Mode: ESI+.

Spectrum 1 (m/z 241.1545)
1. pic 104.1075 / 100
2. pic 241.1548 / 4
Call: C12H21N2O3+; most likely C12H20N2O3 as [M+H]+. No structure assigned.

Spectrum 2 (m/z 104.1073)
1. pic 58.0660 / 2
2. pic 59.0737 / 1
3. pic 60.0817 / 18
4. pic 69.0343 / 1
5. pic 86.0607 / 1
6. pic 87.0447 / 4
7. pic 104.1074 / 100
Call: Main product ions: 60.0817 C3H10N+, 58.0660 C3H8N+. [M]+ of C5H14NO, probably Choline, C[N+](C)(C)CCO.
Structure candidates for C5H14NO [M]+, most likely first: Choline, C[N+](C)(C)CCO: 0.81 | not listed: 0.19

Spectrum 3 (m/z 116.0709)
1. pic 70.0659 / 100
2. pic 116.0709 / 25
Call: Mass differences fit CH2O2 to 70.0659. C5H10NO2+; most likely C5H9NO2 as [M+H]+. No structure assigned.
Structure candidates for C5H9NO2 [M+H]+, most likely first: Proline, O=C(O)C1CCCN1: 0.36 | Allylglycine, C=CCC(N)C(=O)O: 0.08 | not listed: 0.56

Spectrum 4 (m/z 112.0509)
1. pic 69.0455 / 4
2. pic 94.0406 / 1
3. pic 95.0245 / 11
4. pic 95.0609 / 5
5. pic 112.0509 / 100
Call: Mass differences fit NH3 to 95.0245, H2O to 94.0406, HNCO to 69.0455. [M+H]+ of C4H5N3O, probably Cytosine, N=c1ccnc(O)[nH]1.
Structure candidates for C4H5N3O [M+H]+, most likely first: Cytosine, N=c1ccnc(O)[nH]1: 0.77 | not listed: 0.23

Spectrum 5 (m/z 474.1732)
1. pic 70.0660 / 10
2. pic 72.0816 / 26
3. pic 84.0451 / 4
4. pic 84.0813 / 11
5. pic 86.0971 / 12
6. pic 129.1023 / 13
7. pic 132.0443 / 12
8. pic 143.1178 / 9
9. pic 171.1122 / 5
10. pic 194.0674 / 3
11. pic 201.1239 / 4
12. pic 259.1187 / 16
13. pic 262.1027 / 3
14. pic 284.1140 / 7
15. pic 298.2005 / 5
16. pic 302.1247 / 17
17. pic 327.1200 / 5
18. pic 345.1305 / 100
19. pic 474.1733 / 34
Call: Mass differences fit C5H7NO3 to 345.1305. Ion formula probably C20H24N7O7+.
Structure candidates for C20H23N7O7 [M+H]+, most likely first: Folinic acid, Nc1nc(=O)c2c([nH]1)NCC(CNc1ccc(C(=O)NC(CCC(=O)O)C(=O)O)cc1)N2C=O: 0.30 | CN1C(=O)c2nc(N)nc(=O)n2CC1CNc1ccc(C(=O)NC(CCC(=O)O)C(=O)O)cc1: 0.17 | Nc1nc(O)c2c(n1)NC(CNc1ccc(C(=O)NC(CCC(=O)O)C(=O)O)cc1)CN2C=O: 0.07 | 10-Formyltetrahydrofolate, Nc1nc2c(c(=O)[nH]1)NC(CN(C=O)c1ccc(C(=O)NC(CCC(=O)O)C(=O)O)cc1)CN2: 0.04 | CN(c1ccc(C(=O)NC(CCC(=O)O)C(=O)O)cc1)C1CNc2nc(N)[nH]c(=O)c2N1C=O: 0.04 | not listed: 0.38

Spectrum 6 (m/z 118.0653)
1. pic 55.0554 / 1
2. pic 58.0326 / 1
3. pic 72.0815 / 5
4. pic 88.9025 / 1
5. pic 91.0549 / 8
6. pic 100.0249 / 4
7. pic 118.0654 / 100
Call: Mass differences fit HCN to 91.0549. The ion is C8H8N+.

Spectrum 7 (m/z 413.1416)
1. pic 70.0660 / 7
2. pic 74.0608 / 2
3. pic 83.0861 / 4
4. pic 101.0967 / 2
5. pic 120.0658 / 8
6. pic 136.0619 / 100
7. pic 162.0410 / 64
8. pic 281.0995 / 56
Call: Mass differences fit C5H8O4 to 281.0995. Fragments: 281.0995 C10H13N6O4+, 162.0410 C6H4N5O+, 136.0619 C5H6N5+, 120.0658 C4H10NO3+. [M+H]+ of C15H20N6O8, probably N6-Threonylcarbamoyladenosine, CC(O)C(NC(=O)Nc1ncnc2c1ncn2C1OC(CO)C(O)C1O)C(=O)O.
Structure candidates for C15H20N6O8 [M+H]+, most likely first: N6-Threonylcarbamoyladenosine, CC(O)C(NC(=O)Nc1ncnc2c1ncn2C1OC(CO)C(O)C1O)C(=O)O: 0.76 | not listed: 0.24

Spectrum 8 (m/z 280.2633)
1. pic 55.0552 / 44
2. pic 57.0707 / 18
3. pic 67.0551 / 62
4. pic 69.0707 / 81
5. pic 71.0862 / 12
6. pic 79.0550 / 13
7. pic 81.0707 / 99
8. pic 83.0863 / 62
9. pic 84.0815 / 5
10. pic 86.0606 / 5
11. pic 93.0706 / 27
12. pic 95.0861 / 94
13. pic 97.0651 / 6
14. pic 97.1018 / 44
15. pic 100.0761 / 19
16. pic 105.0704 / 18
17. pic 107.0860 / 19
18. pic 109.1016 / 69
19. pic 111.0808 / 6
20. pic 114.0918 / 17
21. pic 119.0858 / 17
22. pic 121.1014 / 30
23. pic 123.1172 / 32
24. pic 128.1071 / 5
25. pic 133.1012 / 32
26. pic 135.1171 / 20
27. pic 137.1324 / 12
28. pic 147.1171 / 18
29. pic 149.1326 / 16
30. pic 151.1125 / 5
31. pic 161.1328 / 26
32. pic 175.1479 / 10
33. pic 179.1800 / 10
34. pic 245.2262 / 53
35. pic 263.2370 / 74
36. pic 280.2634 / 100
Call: Mass differences fit NH3 to 263.2370, H2O + NH3 to 245.2262. Tentatively the lipid FA 18:2 amide (C18H33NO, [M+H]+).

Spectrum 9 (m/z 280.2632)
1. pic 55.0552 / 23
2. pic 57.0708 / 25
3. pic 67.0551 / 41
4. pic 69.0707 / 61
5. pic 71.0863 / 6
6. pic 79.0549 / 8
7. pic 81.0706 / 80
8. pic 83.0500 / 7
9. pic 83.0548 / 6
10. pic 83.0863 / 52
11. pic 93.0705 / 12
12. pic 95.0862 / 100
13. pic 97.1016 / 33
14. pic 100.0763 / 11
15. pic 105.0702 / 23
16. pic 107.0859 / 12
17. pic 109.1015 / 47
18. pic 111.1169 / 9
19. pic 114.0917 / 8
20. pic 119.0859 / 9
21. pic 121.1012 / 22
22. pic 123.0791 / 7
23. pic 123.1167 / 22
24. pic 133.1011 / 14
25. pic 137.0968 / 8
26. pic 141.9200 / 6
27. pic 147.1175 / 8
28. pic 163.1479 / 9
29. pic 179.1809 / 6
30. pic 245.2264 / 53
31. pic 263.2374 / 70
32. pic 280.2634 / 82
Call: Mass differences fit NH3 to 263.2374, H2O + NH3 to 245.2264. Tentatively the lipid FA 18:2 amide (C18H33NO, [M+H]+).

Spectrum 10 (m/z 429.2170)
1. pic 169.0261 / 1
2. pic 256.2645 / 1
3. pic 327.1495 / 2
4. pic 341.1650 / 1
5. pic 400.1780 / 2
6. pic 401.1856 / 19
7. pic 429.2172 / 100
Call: Mass differences fit C2H4 to 401.1856. Fragments: 401.1856 C25H25N2O3+, 327.1495 C22H19N2O+. C27H29N2O3+; most likely C27H28N2O3 as [M+H]+. No structure assigned.
Structure candidates for C27H28N2O3 [M+H]+, most likely first: CCN=c1cc2oc3cc(NCC)c(C)cc3c(-c3ccccc3C(=O)OC)c-2cc1C: 0.45 | CCNc1cc2oc3cc(=NC)c(C)cc-3c(-c3ccccc3C(=O)OCC)c2cc1C: 0.04 | not listed: 0.51

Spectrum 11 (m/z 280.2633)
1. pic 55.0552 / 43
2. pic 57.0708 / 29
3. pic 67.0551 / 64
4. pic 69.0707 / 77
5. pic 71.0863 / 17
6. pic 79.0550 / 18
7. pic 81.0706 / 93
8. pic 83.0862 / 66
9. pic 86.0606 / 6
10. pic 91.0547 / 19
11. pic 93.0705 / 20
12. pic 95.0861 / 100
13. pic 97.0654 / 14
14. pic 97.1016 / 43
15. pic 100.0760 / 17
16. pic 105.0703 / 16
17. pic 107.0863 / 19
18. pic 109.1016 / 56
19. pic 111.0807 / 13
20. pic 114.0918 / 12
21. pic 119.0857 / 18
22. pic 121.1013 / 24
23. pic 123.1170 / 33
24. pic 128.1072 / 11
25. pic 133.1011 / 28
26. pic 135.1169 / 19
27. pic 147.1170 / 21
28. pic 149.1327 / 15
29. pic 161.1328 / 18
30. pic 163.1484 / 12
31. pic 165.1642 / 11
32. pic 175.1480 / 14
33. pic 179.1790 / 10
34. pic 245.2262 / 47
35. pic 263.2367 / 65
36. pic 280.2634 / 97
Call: Mass differences fit NH3 to 263.2367, H2O + NH3 to 245.2262. Tentatively the lipid FA 18:2 amide (C18H33NO, [M+H]+).

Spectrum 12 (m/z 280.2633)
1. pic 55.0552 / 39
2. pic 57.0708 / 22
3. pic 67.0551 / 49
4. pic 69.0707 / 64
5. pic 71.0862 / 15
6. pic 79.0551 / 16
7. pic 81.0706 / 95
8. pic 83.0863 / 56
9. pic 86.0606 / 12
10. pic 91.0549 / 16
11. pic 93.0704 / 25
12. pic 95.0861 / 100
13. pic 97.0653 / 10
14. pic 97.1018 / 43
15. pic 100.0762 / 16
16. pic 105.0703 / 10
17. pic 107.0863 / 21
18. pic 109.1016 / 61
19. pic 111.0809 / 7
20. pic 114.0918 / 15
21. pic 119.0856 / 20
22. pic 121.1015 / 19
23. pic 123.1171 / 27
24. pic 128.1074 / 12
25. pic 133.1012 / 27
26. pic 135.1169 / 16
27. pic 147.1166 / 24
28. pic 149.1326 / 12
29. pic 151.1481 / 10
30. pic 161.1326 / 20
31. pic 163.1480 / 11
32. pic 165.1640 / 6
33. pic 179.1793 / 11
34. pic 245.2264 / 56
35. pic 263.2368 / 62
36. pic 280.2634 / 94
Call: Mass differences fit NH3 to 263.2368, H2O + NH3 to 245.2264. Peaks explained: 263.2368 C18H31O+, 95.0861 C7H11+, 81.0706 C6H9+, 69.0707 C5H9+. Tentatively the lipid FA 18:2 amide (C18H33NO, [M+H]+).

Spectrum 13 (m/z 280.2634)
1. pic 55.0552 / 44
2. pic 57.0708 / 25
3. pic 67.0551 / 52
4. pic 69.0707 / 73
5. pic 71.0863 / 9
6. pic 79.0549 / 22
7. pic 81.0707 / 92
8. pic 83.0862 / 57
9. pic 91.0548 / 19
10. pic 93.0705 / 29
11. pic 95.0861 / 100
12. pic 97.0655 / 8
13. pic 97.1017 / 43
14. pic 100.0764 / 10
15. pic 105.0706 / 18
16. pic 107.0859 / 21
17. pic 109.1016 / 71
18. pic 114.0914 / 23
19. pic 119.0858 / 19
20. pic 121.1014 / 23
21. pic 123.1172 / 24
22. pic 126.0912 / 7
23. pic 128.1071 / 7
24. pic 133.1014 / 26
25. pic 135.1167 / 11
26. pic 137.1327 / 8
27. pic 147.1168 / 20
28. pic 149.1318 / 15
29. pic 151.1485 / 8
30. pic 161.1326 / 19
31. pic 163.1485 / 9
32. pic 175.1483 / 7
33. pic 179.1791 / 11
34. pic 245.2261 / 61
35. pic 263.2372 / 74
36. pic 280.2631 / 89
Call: Mass differences fit NH3 to 263.2372, H2O + NH3 to 245.2261. Fragments: 263.2372 C18H31O+, 95.0861 C7H11+, 81.0707 C6H9+. Tentatively the lipid FA 18:2 amide (C18H33NO, [M+H]+).

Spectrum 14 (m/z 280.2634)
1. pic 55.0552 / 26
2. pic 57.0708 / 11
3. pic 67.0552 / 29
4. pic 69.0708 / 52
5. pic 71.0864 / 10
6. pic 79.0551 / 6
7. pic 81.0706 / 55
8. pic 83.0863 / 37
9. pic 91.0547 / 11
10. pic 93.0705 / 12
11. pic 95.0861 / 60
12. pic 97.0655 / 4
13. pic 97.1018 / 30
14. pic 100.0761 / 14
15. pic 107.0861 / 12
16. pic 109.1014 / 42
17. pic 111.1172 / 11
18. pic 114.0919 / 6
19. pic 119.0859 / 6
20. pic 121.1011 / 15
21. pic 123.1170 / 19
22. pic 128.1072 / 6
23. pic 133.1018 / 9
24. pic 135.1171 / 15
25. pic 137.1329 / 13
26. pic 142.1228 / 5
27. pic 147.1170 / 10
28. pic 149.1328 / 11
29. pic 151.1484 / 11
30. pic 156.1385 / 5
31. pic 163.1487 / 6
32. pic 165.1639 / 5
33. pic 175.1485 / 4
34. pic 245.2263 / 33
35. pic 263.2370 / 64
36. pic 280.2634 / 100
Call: Mass differences fit NH3 to 263.2370, H2O + NH3 to 245.2263. Tentatively the lipid FA 18:2 amide (C18H33NO, [M+H]+).

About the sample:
MS platform: Q Exactive Orbitrap
